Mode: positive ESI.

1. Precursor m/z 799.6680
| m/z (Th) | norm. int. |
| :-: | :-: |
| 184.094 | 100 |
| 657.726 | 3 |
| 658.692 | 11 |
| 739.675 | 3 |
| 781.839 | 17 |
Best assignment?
Ion formula probably C46H92N2O6P+. A better scan would help confirm this. RT 22.9 min.

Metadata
Organism: Homo sapiens
MS platform: LTQ Orbitrap Velos
Treatment: Ebola virus infection
Time: 0 h
Method: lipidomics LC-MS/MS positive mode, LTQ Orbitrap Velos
Extract: chloroform/methanol lipid phase (MPLEx)
Material: hepatocarcinoma cell line cells
Study: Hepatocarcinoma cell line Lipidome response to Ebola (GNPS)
Keywords: omics, lipidomics, Ebola
MassIVE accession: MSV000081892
